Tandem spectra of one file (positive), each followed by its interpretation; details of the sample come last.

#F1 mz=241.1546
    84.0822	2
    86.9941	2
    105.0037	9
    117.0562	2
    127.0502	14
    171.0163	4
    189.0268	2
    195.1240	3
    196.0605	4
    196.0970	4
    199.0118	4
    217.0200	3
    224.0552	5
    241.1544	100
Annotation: Tentative composition C12H21N2O3+. Elutes at 32 s.

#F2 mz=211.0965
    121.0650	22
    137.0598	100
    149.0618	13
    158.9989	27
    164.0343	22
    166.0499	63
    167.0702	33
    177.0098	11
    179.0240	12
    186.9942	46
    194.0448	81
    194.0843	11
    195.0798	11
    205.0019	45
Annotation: The ion is C11H15O4+. Much of the strong signal is not assigned to this ion. Elutes at 33 s.

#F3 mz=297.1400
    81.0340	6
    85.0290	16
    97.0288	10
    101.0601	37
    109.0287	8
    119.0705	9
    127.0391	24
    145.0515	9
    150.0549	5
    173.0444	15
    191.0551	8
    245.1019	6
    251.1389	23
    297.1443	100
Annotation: Fragments with one fitting formula: 97.0288 C5H5O2+, 85.0290 C4H5O2+, 81.0340 C5H5O+. Elutes at 34 s.

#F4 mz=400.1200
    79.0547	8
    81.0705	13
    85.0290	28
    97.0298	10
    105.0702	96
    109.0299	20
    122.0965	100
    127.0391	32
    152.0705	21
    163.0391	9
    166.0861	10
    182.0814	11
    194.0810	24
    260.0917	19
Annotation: Fragments with one fitting formula: 122.0965 C8H12N+, 105.0702 C8H9+, 85.0290 C4H5O2+, 81.0705 C6H9+, 79.0547 C6H7+. Formula candidates: C21H19FNO6+, score 0.11. Elutes at 38 s.

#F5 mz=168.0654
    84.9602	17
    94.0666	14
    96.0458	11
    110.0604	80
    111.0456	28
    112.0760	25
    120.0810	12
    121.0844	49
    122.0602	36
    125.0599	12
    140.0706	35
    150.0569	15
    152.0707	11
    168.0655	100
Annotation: C8H10NO3+; most likely C8H9NO3 as [M+H]+. No structure assigned. Elutes at 42 s.
Annotated peaks: m/z 168.0655 precursor; m/z 140.0706 C7H10NO2+ (CO lost); m/z 125.0599 C7H9O2+ (HNCO lost); m/z 122.0602 C7H8NO+ (CH2O2 lost); m/z 112.0760 C6H10NO+ (C2O2 lost); m/z 110.0604 C6H8NO+ (C2H2O2 lost)

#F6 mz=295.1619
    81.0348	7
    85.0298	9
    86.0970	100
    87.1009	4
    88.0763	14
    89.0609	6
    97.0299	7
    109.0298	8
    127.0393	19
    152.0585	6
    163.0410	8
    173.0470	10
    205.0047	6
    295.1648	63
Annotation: Fragments with one fitting formula: 127.0393 C6H7O3+, 88.0763 C4H10NO+, 86.0970 C5H12N+. Commonly read as 86.0970 (leucine or isoleucine immonium), though other structures fit. Elutes at 43 s.

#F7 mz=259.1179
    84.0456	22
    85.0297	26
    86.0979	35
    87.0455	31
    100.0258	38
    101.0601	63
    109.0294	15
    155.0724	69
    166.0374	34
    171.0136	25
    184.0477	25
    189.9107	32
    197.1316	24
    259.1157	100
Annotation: Fragments with one fitting formula: 109.0294 C6H5O2+, 101.0601 C5H9O2+. Elutes at 43 s.

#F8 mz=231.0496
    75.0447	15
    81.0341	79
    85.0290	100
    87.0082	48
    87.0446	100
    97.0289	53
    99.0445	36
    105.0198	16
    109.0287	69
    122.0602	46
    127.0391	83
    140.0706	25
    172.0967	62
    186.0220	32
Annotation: Fragments with one fitting formula: 109.0287 C6H5O2+, 99.0445 C5H7O2+, 97.0289 C5H5O2+, 87.0446 C4H7O2+, 87.0082 C3H3O3+, 85.0290 C4H5O2+, 81.0341 C5H5O+, 75.0447 C3H7O2+. Elutes at 43 s.

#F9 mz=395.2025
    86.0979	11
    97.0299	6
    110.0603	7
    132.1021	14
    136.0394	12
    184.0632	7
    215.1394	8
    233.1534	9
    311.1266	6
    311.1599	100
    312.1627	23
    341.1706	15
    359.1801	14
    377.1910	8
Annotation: C16H31N2O9+; most likely C16H30N2O9 as [M+H]+. No structure assigned. Class: Carboxylic acids and derivatives. Elutes at 44 s.
Annotated peaks: m/z 377.1910 C16H29N2O8+ (H2O lost); m/z 341.1706 C16H25N2O6+ (3 H2O lost); m/z 311.1599 C15H23N2O5+ (CH8O4 lost); m/z 233.1534 C15H21O2+; m/z 215.1394 C10H19N2O3+; m/z 136.0394 C7H6NO2+; m/z 132.1021 C6H14NO2+; m/z 110.0603 C6H8NO+

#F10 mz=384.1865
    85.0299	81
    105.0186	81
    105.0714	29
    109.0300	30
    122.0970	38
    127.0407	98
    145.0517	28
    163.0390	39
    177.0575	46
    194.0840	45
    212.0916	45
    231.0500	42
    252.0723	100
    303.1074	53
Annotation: The ion is C15H30NO10+. Elutes at 45 s.

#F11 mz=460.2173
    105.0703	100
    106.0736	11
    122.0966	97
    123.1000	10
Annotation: Fragments with one fitting formula: 122.0966 C8H12N+, 105.0703 C8H9+. Elutes at 45 s.

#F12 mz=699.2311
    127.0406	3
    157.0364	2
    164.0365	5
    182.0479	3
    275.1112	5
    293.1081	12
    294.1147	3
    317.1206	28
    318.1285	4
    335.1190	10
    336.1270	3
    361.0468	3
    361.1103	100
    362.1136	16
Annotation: C26H44NaO20+; most likely C13H22O10 as [2M+Na]+. No structure assigned. Another ion of the same compound would help confirm this. Elutes at 47 s.
Annotated peaks: m/z 361.1103 C13H22NaO10+; m/z 335.1190 C10H23O12+; m/z 317.1206 C12H22NaO8+; m/z 275.1112 C10H20NaO7+

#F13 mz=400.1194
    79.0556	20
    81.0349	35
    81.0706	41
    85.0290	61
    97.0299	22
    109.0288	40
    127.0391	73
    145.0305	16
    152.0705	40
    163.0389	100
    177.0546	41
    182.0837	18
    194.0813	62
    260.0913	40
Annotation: Fragments with one fitting formula: 109.0288 C6H5O2+, 85.0290 C4H5O2+, 81.0706 C6H9+. Elutes at 63 s.

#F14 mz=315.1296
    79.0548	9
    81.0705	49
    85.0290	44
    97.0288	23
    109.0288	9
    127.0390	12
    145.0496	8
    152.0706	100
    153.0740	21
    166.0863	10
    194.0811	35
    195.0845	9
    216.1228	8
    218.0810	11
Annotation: Fragments with one fitting formula: 109.0288 C6H5O2+, 97.0288 C5H5O2+, 85.0290 C4H5O2+, 81.0705 C6H9+, 79.0548 C6H7+. Formula candidates: C12H19N4O6+, score 0.28. Elutes at 65 s.

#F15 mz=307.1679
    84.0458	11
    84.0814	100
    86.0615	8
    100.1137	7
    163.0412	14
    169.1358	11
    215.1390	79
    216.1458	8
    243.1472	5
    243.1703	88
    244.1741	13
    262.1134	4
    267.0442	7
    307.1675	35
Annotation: Formula candidates: C13H27N2O4S+, score 0.77. The first would be C13H26N2O4S as [M+H]+. If C13H27N2O4S+: assigned ions: 243.1703 C12H23N2O3+, 215.1390 C10H19N2O3+, 84.0814 C5H10N+. Elutes at 65 s.

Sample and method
Source: Zea mays
Instrument: Q-Exactive
Run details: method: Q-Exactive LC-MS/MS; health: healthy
Dataset: 3D-Maize I
